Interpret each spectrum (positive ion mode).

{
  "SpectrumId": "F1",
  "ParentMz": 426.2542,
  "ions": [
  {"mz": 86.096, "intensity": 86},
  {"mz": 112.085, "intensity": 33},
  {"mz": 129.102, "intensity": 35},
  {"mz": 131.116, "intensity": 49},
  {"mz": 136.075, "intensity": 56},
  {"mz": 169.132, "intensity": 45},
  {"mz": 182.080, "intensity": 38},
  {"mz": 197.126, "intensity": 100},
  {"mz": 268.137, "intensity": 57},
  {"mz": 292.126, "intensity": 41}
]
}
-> Small ions: 86.096 C5H12N+. No formula scored well. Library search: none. Elutes at 2.9 min.

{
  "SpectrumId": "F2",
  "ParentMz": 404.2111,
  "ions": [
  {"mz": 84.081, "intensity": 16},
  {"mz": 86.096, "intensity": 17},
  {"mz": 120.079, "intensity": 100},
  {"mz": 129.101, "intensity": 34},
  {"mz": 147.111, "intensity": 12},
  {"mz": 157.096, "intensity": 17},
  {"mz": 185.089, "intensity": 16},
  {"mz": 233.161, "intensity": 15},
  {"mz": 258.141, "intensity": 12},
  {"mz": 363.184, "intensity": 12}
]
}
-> Small ions: 147.111 C6H15N2O2+, 86.096 C5H12N+, 84.081 C5H10N+. No formula scored well. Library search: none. Elutes at 2.9 min.

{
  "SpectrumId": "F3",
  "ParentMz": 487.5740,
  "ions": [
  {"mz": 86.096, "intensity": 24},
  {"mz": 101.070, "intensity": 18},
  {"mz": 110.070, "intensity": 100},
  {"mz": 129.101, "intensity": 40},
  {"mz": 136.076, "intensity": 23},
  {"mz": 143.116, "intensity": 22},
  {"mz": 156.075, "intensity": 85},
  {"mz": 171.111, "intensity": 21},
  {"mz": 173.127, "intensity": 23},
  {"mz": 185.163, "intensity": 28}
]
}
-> Small ions: 101.070 C4H9N2O+, 86.096 C5H12N+. No formula scored well. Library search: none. Elutes at 2.9 min.

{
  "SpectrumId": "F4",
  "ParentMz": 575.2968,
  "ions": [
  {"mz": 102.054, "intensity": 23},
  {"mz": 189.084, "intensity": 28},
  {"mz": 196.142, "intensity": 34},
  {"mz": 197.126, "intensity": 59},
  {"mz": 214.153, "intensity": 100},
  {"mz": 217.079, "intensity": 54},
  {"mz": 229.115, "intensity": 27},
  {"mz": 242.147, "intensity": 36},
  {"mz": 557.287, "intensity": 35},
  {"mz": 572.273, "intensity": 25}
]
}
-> Losses from the precursor: H2O to 557.287. Small ions: 102.054 C4H8NO2+. No formula scored well. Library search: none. Elutes at 2.9 min.

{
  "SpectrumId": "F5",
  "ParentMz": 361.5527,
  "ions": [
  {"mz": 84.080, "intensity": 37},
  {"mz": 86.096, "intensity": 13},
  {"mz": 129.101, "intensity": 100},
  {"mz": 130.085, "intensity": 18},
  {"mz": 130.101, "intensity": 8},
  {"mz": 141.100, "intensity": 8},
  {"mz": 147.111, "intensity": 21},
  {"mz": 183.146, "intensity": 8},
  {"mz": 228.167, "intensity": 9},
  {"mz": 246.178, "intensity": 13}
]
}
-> Small ions: 147.111 C6H15N2O2+, 86.096 C5H12N+, 84.080 C5H10N+. No formula scored well. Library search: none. Elutes at 3.0 min.

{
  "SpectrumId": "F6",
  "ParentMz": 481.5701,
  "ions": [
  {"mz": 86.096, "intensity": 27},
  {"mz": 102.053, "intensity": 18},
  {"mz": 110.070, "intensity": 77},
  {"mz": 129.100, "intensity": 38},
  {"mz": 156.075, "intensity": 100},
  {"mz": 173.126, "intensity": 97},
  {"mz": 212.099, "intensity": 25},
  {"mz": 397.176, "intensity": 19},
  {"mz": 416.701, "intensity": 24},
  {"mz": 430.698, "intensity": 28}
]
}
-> Small ions: 102.053 C4H8NO2+, 86.096 C5H12N+. No formula scored well. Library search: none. Elutes at 3.0 min.

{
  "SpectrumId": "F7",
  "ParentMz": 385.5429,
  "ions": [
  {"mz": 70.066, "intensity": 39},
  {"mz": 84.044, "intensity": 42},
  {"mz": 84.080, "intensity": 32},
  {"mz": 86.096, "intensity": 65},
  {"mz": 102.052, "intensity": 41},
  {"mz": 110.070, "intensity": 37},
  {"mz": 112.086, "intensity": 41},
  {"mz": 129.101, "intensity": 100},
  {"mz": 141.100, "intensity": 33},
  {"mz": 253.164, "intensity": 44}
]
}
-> Small ions: 86.096 C5H12N+, 84.080 C5H10N+, 70.066 C4H8N+. No formula scored well. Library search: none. Elutes at 3.0 min.

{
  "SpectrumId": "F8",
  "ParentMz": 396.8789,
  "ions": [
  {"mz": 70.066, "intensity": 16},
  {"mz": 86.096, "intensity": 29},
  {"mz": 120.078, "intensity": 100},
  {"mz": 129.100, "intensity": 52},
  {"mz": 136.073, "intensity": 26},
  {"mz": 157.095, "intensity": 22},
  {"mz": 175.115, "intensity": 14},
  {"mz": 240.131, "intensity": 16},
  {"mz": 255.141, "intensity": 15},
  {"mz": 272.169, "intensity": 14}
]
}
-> Small ions: 86.096 C5H12N+, 70.066 C4H8N+. No formula scored well. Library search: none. Elutes at 3.0 min.

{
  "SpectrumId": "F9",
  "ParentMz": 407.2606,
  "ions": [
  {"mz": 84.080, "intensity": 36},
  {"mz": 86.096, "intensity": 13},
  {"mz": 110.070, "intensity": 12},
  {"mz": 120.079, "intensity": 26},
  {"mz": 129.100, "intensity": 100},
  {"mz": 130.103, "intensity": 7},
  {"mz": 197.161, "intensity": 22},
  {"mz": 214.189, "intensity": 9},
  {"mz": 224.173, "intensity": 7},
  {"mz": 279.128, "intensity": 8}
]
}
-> Likely formula C21H34N4O4 ([M+H]+, ion C21H35N4O4+). Likely class: Polypeptides. (p = 0.95). Elutes at 3.0 min.
Peak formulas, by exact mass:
  m/z 224.173 C12H22N3O+
  m/z 214.189 C11H24N3O+
  m/z 110.070 C5H8N3+
  m/z 86.096 C5H12N+
  m/z 84.080 C5H10N+
Possible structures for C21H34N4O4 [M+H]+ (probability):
  Lys-Leu-Phe, CC(C)CC(NC(=O)C(N)CCCCN)C(=O)NC(Cc1ccccc1)C(=O)O 0.17
  Lys-Ile-Phe, CCC(C)C(NC(=O)C(N)CCCCN)C(=O)NC(Cc1ccccc1)C(=O)O 0.12
  Leu-Lys-Phe, CC(C)CC(N)C(=O)NC(CCCCN)C(=O)NC(Cc1ccccc1)C(=O)O 0.05
  not listed 0.66

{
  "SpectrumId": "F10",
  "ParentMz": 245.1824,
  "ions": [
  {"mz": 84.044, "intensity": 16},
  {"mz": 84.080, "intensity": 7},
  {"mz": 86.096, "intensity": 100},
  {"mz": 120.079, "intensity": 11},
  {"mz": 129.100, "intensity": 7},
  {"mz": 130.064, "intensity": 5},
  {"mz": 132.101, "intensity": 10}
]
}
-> [M+H]+ of C12H24N2O3; probably H-Ile-Leu-OH, CCC(C)C(N)C(=O)NC(CC(C)C)C(=O)O or a near isomer. Likely class: Carboxylic acids and derivatives. (p = 0.77). Elutes at 3.0 min.
Peak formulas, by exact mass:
  m/z 132.101 C6H14NO2+
  m/z 130.064 C9H8N+
  m/z 86.096 C5H12N+
  m/z 84.080 C5H10N+
  m/z 84.044 C4H6NO+
Possible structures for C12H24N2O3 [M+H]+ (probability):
  Leucylleucine, CC(C)CC(N)C(=O)NC(CC(C)C)C(=O)O 0.30
  H-Leu-Ile-OH, CCC(C)C(NC(=O)C(N)CC(C)C)C(=O)O 0.08
  H-Ile-Leu-OH, CCC(C)C(N)C(=O)NC(CC(C)C)C(=O)O 0.06
  Isoleucylisoleucine, CCC(C)C(N)C(=O)NC(C(=O)O)C(C)CC 0.04
  not listed 0.52

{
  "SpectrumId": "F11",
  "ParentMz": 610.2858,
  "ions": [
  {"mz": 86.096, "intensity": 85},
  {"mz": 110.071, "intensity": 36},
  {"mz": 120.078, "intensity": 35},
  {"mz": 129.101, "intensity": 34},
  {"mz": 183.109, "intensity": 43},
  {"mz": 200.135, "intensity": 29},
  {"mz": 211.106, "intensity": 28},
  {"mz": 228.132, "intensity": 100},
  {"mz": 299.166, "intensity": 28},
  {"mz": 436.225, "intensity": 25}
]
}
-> Small ions: 86.096 C5H12N+. No formula scored well. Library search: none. Elutes at 3.0 min.

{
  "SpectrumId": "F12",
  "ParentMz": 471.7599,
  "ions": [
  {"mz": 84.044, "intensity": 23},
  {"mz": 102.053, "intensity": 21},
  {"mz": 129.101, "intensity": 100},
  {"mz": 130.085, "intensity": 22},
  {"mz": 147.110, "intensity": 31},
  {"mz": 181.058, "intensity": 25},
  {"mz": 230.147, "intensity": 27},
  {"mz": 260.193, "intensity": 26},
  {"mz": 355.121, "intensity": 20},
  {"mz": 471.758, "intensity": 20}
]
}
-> Small ions: 102.053 C4H8NO2+. No formula scored well. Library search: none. Elutes at 3.0 min.

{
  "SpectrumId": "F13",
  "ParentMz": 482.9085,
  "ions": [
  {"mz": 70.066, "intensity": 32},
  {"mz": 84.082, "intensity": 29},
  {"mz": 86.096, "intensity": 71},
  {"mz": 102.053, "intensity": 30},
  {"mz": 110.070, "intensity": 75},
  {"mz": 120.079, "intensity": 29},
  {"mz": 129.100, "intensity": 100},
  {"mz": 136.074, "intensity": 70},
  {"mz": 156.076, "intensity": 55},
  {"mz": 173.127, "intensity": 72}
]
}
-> Small ions: 102.053 C4H8NO2+, 86.096 C5H12N+, 84.082 C5H10N+, 70.066 C4H8N+. No formula scored well. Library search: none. Elutes at 3.0 min.

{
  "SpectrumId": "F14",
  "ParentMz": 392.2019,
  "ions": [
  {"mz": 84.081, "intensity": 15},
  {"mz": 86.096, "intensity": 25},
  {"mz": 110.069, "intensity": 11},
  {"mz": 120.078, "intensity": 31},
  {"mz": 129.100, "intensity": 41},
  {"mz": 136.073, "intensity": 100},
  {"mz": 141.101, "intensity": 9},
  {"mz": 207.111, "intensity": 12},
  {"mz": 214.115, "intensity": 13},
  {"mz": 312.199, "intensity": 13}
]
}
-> Small ions: 86.096 C5H12N+, 84.081 C5H10N+. No formula scored well. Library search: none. Elutes at 3.0 min.

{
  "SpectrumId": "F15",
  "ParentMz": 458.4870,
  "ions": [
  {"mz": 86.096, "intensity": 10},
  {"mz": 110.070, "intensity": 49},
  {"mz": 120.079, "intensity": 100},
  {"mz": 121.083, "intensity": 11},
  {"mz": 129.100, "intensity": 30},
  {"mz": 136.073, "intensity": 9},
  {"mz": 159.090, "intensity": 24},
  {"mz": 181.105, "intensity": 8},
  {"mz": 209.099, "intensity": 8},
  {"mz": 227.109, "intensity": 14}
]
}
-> Small ions: 86.096 C5H12N+. No formula scored well. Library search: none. Elutes at 3.0 min.

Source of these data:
Source given for the study: food metagenome
Acquired on: maXis
Sample: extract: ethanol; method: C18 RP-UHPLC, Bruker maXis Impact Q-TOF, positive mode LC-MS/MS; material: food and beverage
Project: Global Foodomics dataset 3500
Tags: food
